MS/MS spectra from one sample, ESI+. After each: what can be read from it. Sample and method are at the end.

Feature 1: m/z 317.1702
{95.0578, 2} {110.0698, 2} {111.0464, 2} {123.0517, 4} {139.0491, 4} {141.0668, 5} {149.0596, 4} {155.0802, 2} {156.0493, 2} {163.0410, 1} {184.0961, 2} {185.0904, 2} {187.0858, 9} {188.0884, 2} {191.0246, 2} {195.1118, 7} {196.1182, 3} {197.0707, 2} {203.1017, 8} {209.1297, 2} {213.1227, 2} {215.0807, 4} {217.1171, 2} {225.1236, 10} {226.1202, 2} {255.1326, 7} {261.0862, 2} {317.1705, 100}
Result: By mass alone: 139.0491 C6H7N2O2+. Ranked ion formulas (unconfirmed): C14H25N2O6+ (83% of fragment height). tR 31 s.

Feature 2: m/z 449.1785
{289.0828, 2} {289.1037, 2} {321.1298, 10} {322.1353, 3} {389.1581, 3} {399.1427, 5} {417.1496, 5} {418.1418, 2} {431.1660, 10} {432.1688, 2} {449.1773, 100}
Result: Best ion formula, uncertain: C21H30NaO9+. (p = 0.76). tR 198 s.
Peaks: 449.1773 precursor; 431.1660 C21H28NaO8+; 417.1496 C20H26NaO8+; 321.1298 C15H22NaO6+; 289.1037 C14H18NaO5+

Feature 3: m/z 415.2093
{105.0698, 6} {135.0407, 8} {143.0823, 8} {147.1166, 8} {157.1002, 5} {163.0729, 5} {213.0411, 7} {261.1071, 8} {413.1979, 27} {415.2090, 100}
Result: Best ion formula, uncertain: C22H32NaO6+. tR 306 s.

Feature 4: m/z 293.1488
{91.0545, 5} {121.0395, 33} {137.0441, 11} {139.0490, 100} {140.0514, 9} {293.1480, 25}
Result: By mass alone: 139.0490 C6H7N2O2+. Ranked ion formulas (unconfirmed): C15H21N2O4+ (76% of fragment height). tR 214 s.

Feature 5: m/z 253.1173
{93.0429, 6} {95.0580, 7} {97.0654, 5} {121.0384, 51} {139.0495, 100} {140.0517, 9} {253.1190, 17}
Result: Best ion formula, uncertain: C12H17N2O4+. A better scan would help confirm this. (p = 0.65). tR 41 s.
Peaks: 253.1190 precursor; 139.0495 C6H7N2O2+; 121.0384 C6H5N2O+; 97.0654 C6H9O+

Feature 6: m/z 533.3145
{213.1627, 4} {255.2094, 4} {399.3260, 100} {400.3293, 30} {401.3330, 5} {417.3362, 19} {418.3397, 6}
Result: [M+H]+ of C27H48O8S; a weak lead is CC(CCCC(CO)CO)C1CCC2C3C(O)CC4CC(OS(=O)(=O)O)CCC4(C)C3CC(O)C12C or something close to it. Class: Steroids and steroid derivatives. (p = 0.52). tR 325 s.
Candidates for C27H48O8S [M+H]+, with the chance of each: 0.25 5b-Cyprinol sulfate, CC(CCCC(CO)COS(=O)(=O)O)C1CCC2C3C(O)CC4CC(O)CCC4(C)C3CC(O)C12C; 0.09 CC(CCCC(CO)CO)C1CCC2C3C(O)CC4CC(OS(=O)(=O)O)CCC4(C)C3CC(O)C12C; 0.03 CC(CO)C(CCC(C)C1CCC2C3C(O)CC4CC(O)CCC4(C)C3CC(O)C12C)OS(=O)(=O)O (in silico); 0.63 other
Peaks: 417.3362 C24H49O3S+; 399.3260 C24H47O2S+; 255.2094 C19H27+; 213.1627 C16H21+

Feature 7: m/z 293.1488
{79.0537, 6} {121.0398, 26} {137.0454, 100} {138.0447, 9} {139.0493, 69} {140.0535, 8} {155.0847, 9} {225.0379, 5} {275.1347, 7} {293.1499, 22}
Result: By mass alone: 155.0847 C12H11+, 139.0493 C6H7N2O2+, 79.0537 C6H7+. tR 222 s.

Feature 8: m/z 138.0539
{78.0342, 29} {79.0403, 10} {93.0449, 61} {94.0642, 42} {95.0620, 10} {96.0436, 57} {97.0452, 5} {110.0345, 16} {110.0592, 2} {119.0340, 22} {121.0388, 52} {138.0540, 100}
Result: Best ion formula, uncertain: C7H8NO2+. tR 17 s.

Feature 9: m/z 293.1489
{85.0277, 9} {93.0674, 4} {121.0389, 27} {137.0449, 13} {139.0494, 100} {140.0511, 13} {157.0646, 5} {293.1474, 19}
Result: Ranked ion formulas (unconfirmed): C15H21N2O4+ (71% of fragment height). The first would be C15H20N2O4 as [M+H]+. If C15H21N2O4+: main product ions: 157.0646 C11H9O+, 139.0494 C6H7N2O2+, 121.0389 C6H5N2O+, 85.0277 C4H5O2+. tR 202 s.

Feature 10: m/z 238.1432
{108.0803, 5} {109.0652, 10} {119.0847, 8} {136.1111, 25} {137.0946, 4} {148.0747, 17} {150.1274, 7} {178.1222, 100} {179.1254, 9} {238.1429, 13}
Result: C13H20NO3+; most likely C13H19NO3 as [M+H]+. No structure assigned. (p = 0.86). tR 327 s.
Peaks: 238.1429 precursor; 178.1222 C11H16NO+; 150.1274 C10H16N+; 148.0747 C9H10NO+; 137.0946 C9H13O+; 136.1111 C9H14N+; 119.0847 C9H11+; 109.0652 C7H9O+; 108.0803 C7H10N+

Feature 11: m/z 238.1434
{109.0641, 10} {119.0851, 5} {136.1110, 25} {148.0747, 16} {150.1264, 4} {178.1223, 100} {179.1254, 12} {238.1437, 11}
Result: C13H20NO3+; most likely C13H19NO3 as [M+H]+. No structure assigned. (p = 0.86). tR 325 s.
Peaks: 238.1437 precursor; 178.1223 C11H16NO+; 150.1264 C10H16N+; 148.0747 C9H10NO+; 136.1110 C9H14N+; 119.0851 C9H11+; 109.0641 C7H9O+

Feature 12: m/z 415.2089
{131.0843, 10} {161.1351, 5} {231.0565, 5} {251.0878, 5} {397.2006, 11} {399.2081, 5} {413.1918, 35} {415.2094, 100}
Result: Best ion formula, uncertain: C22H32NaO6+. tR 319 s.

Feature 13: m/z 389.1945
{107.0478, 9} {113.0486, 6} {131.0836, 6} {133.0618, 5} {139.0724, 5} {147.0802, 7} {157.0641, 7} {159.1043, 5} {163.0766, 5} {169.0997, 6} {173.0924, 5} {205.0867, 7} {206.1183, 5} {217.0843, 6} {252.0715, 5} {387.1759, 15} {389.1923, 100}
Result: Best ion formula, uncertain: C20H30NaO6+. (p = 0.82). tR 263 s.
Peaks: 389.1923 precursor; 217.0843 C13H13O3+; 173.0924 C10H14NaO+; 169.0997 C13H13+; 157.0641 C11H9O+; 147.0802 C10H11O+; 139.0724 C6H12NaO2+; 133.0618 C7H10NaO+; 107.0478 C7H7O+

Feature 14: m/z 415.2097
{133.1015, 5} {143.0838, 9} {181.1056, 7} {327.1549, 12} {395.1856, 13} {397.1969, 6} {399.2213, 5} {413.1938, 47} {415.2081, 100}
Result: Best ion formula, uncertain: C22H32NaO6+. tR 321 s.

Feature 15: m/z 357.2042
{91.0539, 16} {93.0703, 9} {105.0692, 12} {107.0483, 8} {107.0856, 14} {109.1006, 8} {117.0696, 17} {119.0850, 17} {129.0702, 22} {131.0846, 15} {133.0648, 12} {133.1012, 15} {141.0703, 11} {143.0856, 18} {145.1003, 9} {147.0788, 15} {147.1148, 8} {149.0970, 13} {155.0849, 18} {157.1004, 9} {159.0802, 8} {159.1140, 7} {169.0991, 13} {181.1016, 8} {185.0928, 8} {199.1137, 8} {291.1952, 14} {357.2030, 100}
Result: C20H30NaO4+; most likely C20H30O4 as [M+Na]+. No structure assigned. (p = 0.70). tR 363 s.
Peaks: 357.2030 precursor; 291.1952 C18H27O3+; 185.0928 C11H14NaO+; 181.1016 C14H13+; 159.0802 C11H11O+; 157.1004 C12H13+; 155.0849 C12H11+; 145.1003 C11H13+; 143.0856 C11H11+; 141.0703 C11H9+; 133.1012 C10H13+; 133.0648 C9H9O+; 131.0846 C10H11+; 129.0702 C10H9+; 119.0850 C9H11+; 117.0696 C9H9+; 109.1006 C8H13+; 107.0856 C8H11+; 107.0483 C7H7O+; 105.0692 C8H9+; 93.0703 C7H9+; 91.0539 C7H7+

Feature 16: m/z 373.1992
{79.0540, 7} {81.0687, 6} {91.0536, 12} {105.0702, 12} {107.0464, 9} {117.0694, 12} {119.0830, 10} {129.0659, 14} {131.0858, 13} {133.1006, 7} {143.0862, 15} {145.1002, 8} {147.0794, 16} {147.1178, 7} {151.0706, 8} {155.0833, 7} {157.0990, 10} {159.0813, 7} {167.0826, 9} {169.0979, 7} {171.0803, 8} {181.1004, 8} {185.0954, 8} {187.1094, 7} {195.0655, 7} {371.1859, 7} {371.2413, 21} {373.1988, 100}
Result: Best ion formula, uncertain: C20H30NaO5+. (p = 0.54). tR 340 s.
Peaks: 373.1988 precursor; 195.0655 C10H11O4+; 187.1094 C11H16NaO+; 185.0954 C13H13O+; 181.1004 C14H13+; 171.0803 C12H11O+; 147.0794 C10H11O+; 145.1002 C11H13+; 133.1006 C10H13+; 131.0858 C10H11+; 117.0694 C9H9+; 107.0464 C5H8NaO+; 105.0702 C8H9+; 91.0536 C7H7+; 81.0687 C6H9+; 79.0540 C6H7+

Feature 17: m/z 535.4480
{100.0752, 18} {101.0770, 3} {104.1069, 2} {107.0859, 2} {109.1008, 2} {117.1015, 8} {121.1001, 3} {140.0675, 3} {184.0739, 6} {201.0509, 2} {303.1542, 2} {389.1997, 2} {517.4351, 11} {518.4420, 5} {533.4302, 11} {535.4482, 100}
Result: Losses from the precursor: H2O to 517.4351. By mass alone: 121.1001 C9H13+, 117.1015 C5H13N2O+, 109.1008 C8H13+, 107.0859 C8H11+, 104.1069 C5H14NO+. tR 304 s.

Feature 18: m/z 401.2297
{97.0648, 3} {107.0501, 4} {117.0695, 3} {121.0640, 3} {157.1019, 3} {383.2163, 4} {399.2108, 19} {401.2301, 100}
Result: Losses from the precursor: H2O to 383.2163. By mass alone: 117.0695 C9H9+, 97.0648 C6H9O+. Ranked ion formulas (unconfirmed): C22H32F3O3+ (100% of fragment height). tR 334 s.

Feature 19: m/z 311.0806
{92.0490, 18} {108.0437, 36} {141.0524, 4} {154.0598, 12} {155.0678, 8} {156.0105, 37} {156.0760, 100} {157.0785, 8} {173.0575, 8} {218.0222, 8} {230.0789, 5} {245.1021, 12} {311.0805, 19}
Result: Likely Sulfadimethoxine, COc1cc(NS(=O)(=O)c2ccc(N)cc2)nc(OC)n1 (C12H14N4O4S, [M+H]+). Class: Benzene and substituted derivatives. (p = 0.79). tR 263 s.
Candidates for C12H14N4O4S [M+H]+, with the chance of each: 0.79 Sulfadimethoxine, COc1cc(NS(=O)(=O)c2ccc(N)cc2)nc(OC)n1; 0.09 sulphamoprine, COc1cc(OC)nc(NS(=O)(=O)c2ccc(N)cc2)n1; 0.05 Sulfadoxine, COc1ncnc(NS(=O)(=O)c2ccc(N)cc2)c1OC; 0.07 other
Peaks: 311.0805 precursor; 245.1021 C12H13N4O2+; 218.0222 C6H8N3O4S+ from *S(=O)(=O)Nc1cc(OC)nc(OC)n1; 156.0760 C6H10N3O2+ from *Nc1cc(OC)nc(OC)n1; 156.0105 C6H6NO2S+ from *S(=O)(=O)c1ccc(N)cc1; 154.0598 C6H8N3O2+ from *Nc1cc(OC)nc(OC)n1; 108.0437 C6H6NO+; 92.0490 C6H6N+ from *c1ccc(N)cc1

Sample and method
Source given for the study: food metagenome
Mass spectrometer: maXis
Run details: extract: ethanol-water; material: food; method: C18 reverse phase, positive ESI, maXis Impact HD
Title: GFOP - Food - Plate1-26;28
Keywords: Food, Global FoodOmics, GFOP, Beverage
